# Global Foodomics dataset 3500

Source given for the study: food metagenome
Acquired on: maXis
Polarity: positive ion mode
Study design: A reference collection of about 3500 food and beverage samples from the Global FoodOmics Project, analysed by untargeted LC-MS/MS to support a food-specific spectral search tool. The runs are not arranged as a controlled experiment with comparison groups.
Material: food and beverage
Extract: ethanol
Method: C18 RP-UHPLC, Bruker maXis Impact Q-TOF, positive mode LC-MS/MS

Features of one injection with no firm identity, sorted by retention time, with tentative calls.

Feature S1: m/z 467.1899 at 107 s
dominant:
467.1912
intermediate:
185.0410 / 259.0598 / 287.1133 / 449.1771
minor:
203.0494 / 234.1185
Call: Formula candidates: C22H26F3N4O4+ 0.15. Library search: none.

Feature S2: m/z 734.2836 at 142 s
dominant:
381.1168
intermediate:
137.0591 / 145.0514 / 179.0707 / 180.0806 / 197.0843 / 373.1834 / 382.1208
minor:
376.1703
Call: Formula candidates: C32H48NO18+ 0.56. If right, neutral C32H44O18, [M+NH4]+. Under C32H48NO18+: fragment formulas: 381.1168 C18H21O9+, 376.1703 C27H22NO+, 373.1834 C18H29O8+, 180.0806 C13H10N+, 179.0707 C10H11O3+, 137.0591 C8H9O2+. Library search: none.

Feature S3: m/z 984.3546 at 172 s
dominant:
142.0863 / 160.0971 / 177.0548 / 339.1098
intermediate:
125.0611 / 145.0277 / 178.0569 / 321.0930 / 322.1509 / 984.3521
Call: Fragments with one fitting formula: 160.0971 C7H14NO3+, 142.0863 C7H12NO2+. No confident formula. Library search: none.

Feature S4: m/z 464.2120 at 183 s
dominant:
85.0288 [C4H5O2+] / 127.0392 [C6H7O3+] / 145.0488 [C6H9O4+]
intermediate:
97.0279 [C5H5O2+] / 105.0700 [C8H9+] / 109.0271 / 163.0592 [C6H11O5+] / 215.1393 / 243.0694 [C7H15O9+] / 279.0368
Call: Tentatively OCC1OC(OCC2OC(OCCc3ccccc3)C(O)C(O)C2O)C(O)C(O)C1O or a related isomer (C20H30O11, [M+NH4]+). Likely class: Organooxygen compounds.
Chance of each structure for C20H30O11 [M+NH4]+: OCC1OC(OCC2OC(OCCc3ccccc3)C(O)C(O)C2O)C(O)C(O)C1O (0.26); Phenethyl sophoroside, OCC1OC(OC2C(OCCc3ccccc3)OC(CO)C(O)C2O)C(O)C(O)C1O (0.05); CC(OC1OC(COC2OC(CO)C(O)C(O)C2O)C(O)C(O)C1O)c1ccccc1 (0.03); none of these (0.66)

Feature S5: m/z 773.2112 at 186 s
dominant:
303.0494 [C15H11O7+] / 465.1019 [C21H21O12+]
intermediate:
304.0530 / 466.1054
minor:
85.0292 / 129.0539 / 305.0540 / 467.1083 / 627.1541
Call: Tentatively CC1OC(OCC2OC(Oc3cc(O)c4c(=O)c(OC5OC(CO)C(O)C(O)C5O)c(-c5ccc(O)c(O)c5)oc4c3)C(O)C(O)C2O)C(O)C(O)C1O or a related isomer (C33H40O21, [M+H]+). Likely class: Flavonoids.

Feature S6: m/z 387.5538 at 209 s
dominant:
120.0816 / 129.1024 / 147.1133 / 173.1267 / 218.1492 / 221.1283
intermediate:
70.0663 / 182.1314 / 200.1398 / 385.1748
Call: Fragments with one fitting formula: 129.1024 C6H13N2O+, 120.0816 C8H10N+. No confident formula. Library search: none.

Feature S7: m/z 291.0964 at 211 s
dominant:
130.0645 [C9H8N+ (loss of C5H7NO5)] / 132.0799 [C9H10N+ (loss of C5H5NO5)] / 159.0909 [C10H11N2+ (loss of C4H4O5)] / 170.0591 [C11H8NO+ (loss of C3H7NO4)] / 185.0703 [C11H9N2O+ (loss of C3H6O4)] / 188.0698 [C11H10NO2+ (loss of C3H5NO3)]
intermediate:
142.0647 [C10H8N+ (loss of C4H7NO5)] / 146.0600 [C9H8NO+ (loss of C5H7NO4)] / 227.0815 [C13H11N2O2+ (loss of CH2O2 + H2O)] / 245.0918 [C13H13N2O3+ (loss of CH2O2)]
Call: Tentatively Malonyltryptophan, O=C(O)CC(=O)NC(Cc1c[nH]c2ccccc12)C(=O)O (C14H14N2O5, [M+H]+). Likely class: Carboxylic acids and derivatives.
Chance of each structure for C14H14N2O5 [M+H]+: Malonyltryptophan, O=C(O)CC(=O)NC(Cc1c[nH]c2ccccc12)C(=O)O (0.67); none of these (0.33)

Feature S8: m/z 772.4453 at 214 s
dominant:
754.4343 [C39H64NO13+ (loss of H2O)] / 755.4370
intermediate:
592.3825 [C33H54NO8+ (loss of C6H12O6)] / 756.4412
minor:
593.3849 / 616.7847 / 757.4413 / 772.4448 [C39H66NO14+ (precursor)]
Call: C39H66NO14+; most likely C39H65NO14 as [M+H]+. No structure assigned.

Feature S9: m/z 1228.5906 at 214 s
dominant:
1210.5792 [C56H92NO27+ (loss of H2O)] / 1211.5823
intermediate:
1212.5845 / 1213.5927 / 1228.5868 [C56H94NO28+ (precursor)]
minor:
754.4321 / 1048.5227 / 1214.5844 / 1226.5708
Call: C56H94NO28+; most likely C56H93NO28 as [M+H]+. No structure assigned. Likely class: Steroids and steroid derivatives. A better scan would help confirm this.
Chance of each structure for C56H93NO28 [M+H]+: CC1C2NCC(COC3OC(CO)C(O)C(O)C3O)CC2(O)OC2CC3C4CCC5CC(OC6OC(CO)C(OC7OC(CO)C(O)C(OC8OCC(O)C(O)C8O)C7OC7OC(CO)C(O)C(O)C7O)C(O)C6O)CCC5(C)C4CCC3(C)C21 (0.07); CC1C2C(CC3C4CCC5CC(OC6OC(CO)C(OC7OC(CO)C(O)C(OC8OCC(O)C(O)C8O)C7OC7OC(CO)C(O)C(O)C7O)C(O)C6O)CCC5(C)C4CCC32C)OC12NCC(COC1OC(CO)C(O)C(O)C1O)CC2O (in silico) (0.03); none of these (0.90)

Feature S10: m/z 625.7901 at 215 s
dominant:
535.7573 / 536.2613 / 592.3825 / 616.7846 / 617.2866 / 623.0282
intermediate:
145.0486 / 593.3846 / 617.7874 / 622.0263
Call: No confident formula. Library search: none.

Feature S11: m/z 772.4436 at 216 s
dominant:
754.4344 [C39H64NO13+ (loss of H2O)] / 755.4384
intermediate:
592.3843 [C33H54NO8+ (loss of C6H12O6)] / 593.3847 / 756.4384 / 772.4453 [C39H66NO14+ (precursor)]
minor:
255.2076 / 435.2712 / 563.3520 / 590.3669
Call: C39H66NO14+; most likely C39H65NO14 as [M+H]+. No structure assigned. Likely class: Steroids and steroid derivatives.

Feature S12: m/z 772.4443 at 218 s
dominant:
592.3820 [C33H54NO8+ (loss of C6H12O6)] / 754.4338 [C39H64NO13+ (loss of H2O)] / 755.4364 / 772.4446 [C39H66NO14+ (precursor)]
intermediate:
255.2092 [C19H27+] / 435.2706 / 593.3837 / 594.3892 / 610.3915 / 756.4392
Call: C39H66NO14+; most likely C39H65NO14 as [M+H]+. No structure assigned. Likely class: Steroids and steroid derivatives.

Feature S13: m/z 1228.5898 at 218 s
dominant:
1228.5898 [C56H94NO28+ (precursor)]
intermediate:
145.0493 [C6H9O4+] / 255.2068 / 592.3735 / 772.4459 [C39H66NO14+] / 1048.5205 [C46H82NO25+ (loss of C10H12O3)] / 1049.5272 / 1066.5327 / 1210.5780 [C56H92NO27+ (loss of H2O)] / 1211.5861 [C56H93NO27+•]
Call: C56H94NO28+; most likely C56H93NO28 as [M+H]+. No structure assigned. Likely class: Steroids and steroid derivatives.
Chance of each structure for C56H93NO28 [M+H]+: CC1C2NCC(COC3OC(CO)C(O)C(O)C3O)CC2(O)OC2CC3C4CCC5CC(OC6OC(CO)C(OC7OC(CO)C(O)C(OC8OCC(O)C(O)C8O)C7OC7OC(CO)C(O)C(O)C7O)C(O)C6O)CCC5(C)C4CCC3(C)C21 (0.07); CC1C2C(CC3C4CCC5CC(OC6OC(CO)C(OC7OC(CO)C(O)C(OC8OCC(O)C(O)C8O)C7OC7OC(CO)C(O)C(O)C7O)C(O)C6O)CCC5(C)C4CCC32C)OC12NCC(COC1OC(CO)C(O)C(O)C1O)CC2O (in silico) (0.03); none of these (0.90)

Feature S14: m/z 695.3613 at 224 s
dominant:
222.1107 / 695.3607 [C37H51N4O9+ (precursor)]
intermediate:
163.0378 / 223.1161 / 293.1849 [C16H25N2O3+] / 294.1888 / 457.2351 / 531.3158 [C28H43N4O6+ (loss of C9H8O3)] / 693.3433
minor:
592.3853
Call: C37H51N4O9+; most likely C37H50N4O9 as [M+H]+. No structure assigned.
Chance of each structure for C37H50N4O9 [M+H]+: O=C(CCc1ccc(O)c(O)c1)NCCCNCCCCN(CCCNC(=O)CCc1ccc(O)c(O)c1)C(=O)CCc1ccc(O)c(O)c1 (in silico) (0.18); NCCCN(CCCCN(CCCNC(=O)CCc1ccc(O)c(O)c1)C(=O)CCc1ccc(O)c(O)c1)C(=O)CCc1ccc(O)c(O)c1 (0.17); NCCCNCCCCNCCC(C(=O)CCc1ccc(O)c(O)c1)N(C(=O)CCc1ccc(O)c(O)c1)C(=O)CCc1ccc(O)c(O)c1 (0.05); none of these (0.60)

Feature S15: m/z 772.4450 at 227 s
dominant:
754.4343 [C39H64NO13+ (loss of H2O)] / 755.4378
intermediate:
592.3799 / 593.3849 / 756.4433 / 772.4437 [C39H66NO14+ (precursor)]
minor:
435.2749 / 591.3685 / 610.3895 / 757.4290
Call: C39H66NO14+; most likely C39H65NO14 as [M+H]+. No structure assigned. Likely class: Steroids and steroid derivatives.

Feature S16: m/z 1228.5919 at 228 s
dominant:
1210.5796 [C56H92NO27+ (loss of H2O)] / 1211.5804 / 1228.5814 [C56H94NO28+ (precursor)]
intermediate:
627.3854 / 628.3809 / 754.4324 / 755.4334 / 1048.5219 / 1212.5820
minor:
1213.5751
Call: C56H94NO28+; most likely C56H93NO28 as [M+H]+. No structure assigned. Likely class: Steroids and steroid derivatives.

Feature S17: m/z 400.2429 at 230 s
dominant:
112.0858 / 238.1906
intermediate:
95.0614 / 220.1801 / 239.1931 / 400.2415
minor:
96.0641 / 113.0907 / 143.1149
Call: Neutral losses: C6H10O5 to 238.1906, C6H12O6 to 220.1801. No confident formula. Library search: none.

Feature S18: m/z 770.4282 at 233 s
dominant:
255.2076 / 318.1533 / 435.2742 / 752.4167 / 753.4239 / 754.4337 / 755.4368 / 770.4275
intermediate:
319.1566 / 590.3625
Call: Neutral losses: H2O to 752.4167, C6H12O6 to 590.3625. No confident formula. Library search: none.

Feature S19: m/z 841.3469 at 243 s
dominant:
163.0393 [C9H7O3+] / 165.0894 [C8H11N3O+•] / 337.1148 [C14H17N4O6+] / 464.2143 / 490.1958 [C27H28N3O6+] / 491.2007 / 522.2197 [C22H36NO13+] / 527.7645 / 647.2699 / 652.2478 [C33H38N3O11+ (loss of C8H15NO4)]
Call: Best ion formula, uncertain: C41H53N4O15+.
Chance of each structure for C41H52N4O15 [M+H]+: COC(=O)C1C(=O)c2c([nH]c(Cc3[nH]c(C=O)c(C)c3CCOC3OC(CO)C(O)C(O)C3O)c2C)C1c1[nH]c(CC2NC(=O)C(C(O)CO)=C2C)c(C)c1CCC(=O)O (0.28); none of these (0.72)

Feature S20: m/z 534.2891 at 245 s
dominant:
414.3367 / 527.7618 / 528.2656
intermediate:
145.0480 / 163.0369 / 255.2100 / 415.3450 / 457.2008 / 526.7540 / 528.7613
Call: No confident formula. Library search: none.

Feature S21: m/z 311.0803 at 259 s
dominant:
108.0442 [C6H6NO+] / 156.0110 [C6H6NO2S+ (*S(=O)(=O)c1ccc(N)cc1)] / 156.0765 [C6H10N3O2+ (*Nc1cc(OC)nc(OC)n1)]
intermediate:
154.0598 / 155.0664 / 157.0785 / 173.0581 / 218.0201 / 245.1027 [C12H13N4O2+ (loss of H2O2S)] / 311.0789 [C12H15N4O4S+ (precursor)]
Call: [M+H]+ of C12H14N4O4S, probably Sulfadimethoxine, COc1cc(NS(=O)(=O)c2ccc(N)cc2)nc(OC)n1. Likely class: Benzene and substituted derivatives.
Chance of each structure for C12H14N4O4S [M+H]+: Sulfadimethoxine, COc1cc(NS(=O)(=O)c2ccc(N)cc2)nc(OC)n1 (0.79); sulphamoprine, COc1cc(OC)nc(NS(=O)(=O)c2ccc(N)cc2)n1 (0.09); Sulfadoxine, COc1ncnc(NS(=O)(=O)c2ccc(N)cc2)c1OC (0.05); none of these (0.07)

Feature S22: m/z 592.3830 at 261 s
dominant:
140.1065 [C8H14NO+] / 255.2093 [C19H27+] / 435.2720 [C25H39O6+ (loss of C8H15NO2)] / 574.3735 [C33H52NO7+ (loss of H2O)]
intermediate:
161.1319 [C12H17+] / 256.2139 / 273.2224 [C19H29O+] / 436.2749 / 575.3788 / 592.3887 [C33H54NO8+ (precursor)]
Call: C33H54NO8+; most likely C33H53NO8 as [M+H]+. No structure assigned. Likely class: Steroids and steroid derivatives.

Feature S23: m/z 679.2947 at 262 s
dominant:
166.0858 [C9H12NO2+] / 325.1171 [C18H17N2O4+] / 337.1177 [C19H17N2O4+] / 464.2151 / 490.1945 / 522.2219 [C28H32N3O7+ (loss of C7H11NO3)]
intermediate:
204.0644 [C11H10NO3+] / 338.1201 / 491.1983 / 647.2683 [C34H39N4O9+ (loss of CH4O)]
Call: Tentatively Hv-NCC-1, COC(=O)C1C(=O)c2c([nH]c(Cc3[nH]c(C=O)c(C)c3CCO)c2C)C1c1[nH]c(CC2NC(=O)C(C(O)CO)=C2C)c(C)c1CCC(=O)O (C35H42N4O10, [M+H]+). Likely class: Tetrapyrroles and derivatives.
Chance of each structure for C35H42N4O10 [M+H]+: Hv-NCC-1, COC(=O)C1C(=O)c2c([nH]c(Cc3[nH]c(C=O)c(C)c3CCO)c2C)C1c1[nH]c(CC2NC(=O)C(C(O)CO)=C2C)c(C)c1CCC(=O)O (0.69); none of these (0.31)

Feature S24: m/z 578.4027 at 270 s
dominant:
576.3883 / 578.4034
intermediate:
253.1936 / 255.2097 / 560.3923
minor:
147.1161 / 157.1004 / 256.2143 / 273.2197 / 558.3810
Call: Ion formula C33H56NO7+; adduct and structure open.

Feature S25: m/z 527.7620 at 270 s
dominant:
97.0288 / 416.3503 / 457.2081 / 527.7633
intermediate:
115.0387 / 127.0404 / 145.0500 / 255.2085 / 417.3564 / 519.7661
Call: Fragments with one fitting formula: 115.0387 C5H7O3+, 97.0288 C5H5O2+. No confident formula. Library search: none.

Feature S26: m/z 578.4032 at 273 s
dominant:
578.4031 [C33H56NO7+ (precursor)]
intermediate:
161.1319 [C12H17+] / 255.2096 [C19H27+] / 560.3925 [C33H54NO6+ (loss of H2O)]
minor:
114.0908 [C6H12NO+] / 147.1161 [C11H15+] / 256.2123 / 273.2205 [C19H29O+] / 435.2724 [C25H39O6+ (loss of C8H17NO)] / 561.3941
Call: [M+H]+ of C33H55NO7; probably CC1CCC2(NC1)OC1CC3C4CCC5CC(OC6OC(CO)C(O)C(O)C6O)CCC5(C)C4CCC3(C)C1C2C or a near isomer. Likely class: Steroids and steroid derivatives.
Chance of each structure for C33H55NO7 [M+H]+: CC1CCC2(NC1)OC1CC3C4CCC5CC(OC6OC(CO)C(O)C(O)C6O)CCC5(C)C4CCC3(C)C1C2C (0.71); none of these (0.29)

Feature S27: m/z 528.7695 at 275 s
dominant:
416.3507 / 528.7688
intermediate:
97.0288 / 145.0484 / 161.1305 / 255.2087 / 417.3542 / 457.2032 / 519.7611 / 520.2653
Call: Fragments with one fitting formula: 97.0288 C5H5O2+. No confident formula. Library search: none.

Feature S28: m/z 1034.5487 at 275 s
dominant:
1034.5476 [C50H84NO21+ (precursor)]
intermediate:
416.3492
minor:
145.0491 [C6H9O4+] / 163.0587 / 255.2077 / 273.2174 / 325.1061 [C19H17O5+] / 398.3430 [C27H44NO+] / 435.2732 [C25H39O6+] / 1032.5391
Call: [M+H]+ of C50H83NO21; probably Tomatine, CC1CCC2(NC1)OC1CC3C4CCC5CC(OC6OC(CO)C(OC7OC(CO)C(O)C(OC8OCC(O)C(O)C8O)C7OC7OC(CO)C(O)C(O)C7O)C(O)C6O)CCC5(C)C4CCC3(C)C1C2C or a near isomer. Likely class: Steroids and steroid derivatives.
Chance of each structure for C50H83NO21 [M+H]+: Tomatine, CC1CCC2(NC1)OC1CC3C4CCC5CC(OC6OC(CO)C(OC7OC(CO)C(O)C(OC8OCC(O)C(O)C8O)C7OC7OC(CO)C(O)C(O)C7O)C(O)C6O)CCC5(C)C4CCC3(C)C1C2C (0.85); CC1CCC2(NC1)OC1CC3C4CCC5CC(OC6OC(CO)C(OC7OC(CO)C(OC8OCC(O)C(O)C8O)C(O)C7OC7OC(CO)C(O)C(O)C7O)C(O)C6O)CCC5(C)C4CCC3(C)C1C2C (0.04); none of these (0.11)

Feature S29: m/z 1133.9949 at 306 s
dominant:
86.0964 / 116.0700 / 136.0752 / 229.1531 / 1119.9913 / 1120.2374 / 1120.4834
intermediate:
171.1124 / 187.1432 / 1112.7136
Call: Fragments with one fitting formula: 116.0700 C5H10NO2+, 86.0964 C5H12N+. No confident formula. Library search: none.

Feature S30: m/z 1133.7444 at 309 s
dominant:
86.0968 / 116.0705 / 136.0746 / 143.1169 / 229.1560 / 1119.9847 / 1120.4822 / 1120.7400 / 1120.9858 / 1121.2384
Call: Fragments with one fitting formula: 116.0705 C5H10NO2+, 86.0968 C5H12N+. No confident formula. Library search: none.

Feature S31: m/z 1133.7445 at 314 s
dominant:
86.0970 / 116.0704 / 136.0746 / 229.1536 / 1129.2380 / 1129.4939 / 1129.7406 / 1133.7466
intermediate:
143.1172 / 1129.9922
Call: Fragments with one fitting formula: 116.0704 C5H10NO2+, 86.0970 C5H12N+. No confident formula. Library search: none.

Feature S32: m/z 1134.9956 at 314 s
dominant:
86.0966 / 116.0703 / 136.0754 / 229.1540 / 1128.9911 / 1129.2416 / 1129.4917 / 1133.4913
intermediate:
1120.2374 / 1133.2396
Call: Fragments with one fitting formula: 116.0703 C5H10NO2+, 86.0966 C5H12N+. No confident formula. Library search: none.

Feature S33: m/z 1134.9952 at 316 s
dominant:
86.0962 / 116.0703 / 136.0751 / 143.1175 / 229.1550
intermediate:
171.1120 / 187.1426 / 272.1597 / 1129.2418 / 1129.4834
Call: Fragments with one fitting formula: 116.0703 C5H10NO2+, 86.0962 C5H12N+. No confident formula. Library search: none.

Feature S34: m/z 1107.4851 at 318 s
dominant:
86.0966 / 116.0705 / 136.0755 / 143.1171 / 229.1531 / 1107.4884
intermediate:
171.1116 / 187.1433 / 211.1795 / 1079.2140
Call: Fragments with one fitting formula: 116.0705 C5H10NO2+, 86.0966 C5H12N+. No confident formula. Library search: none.
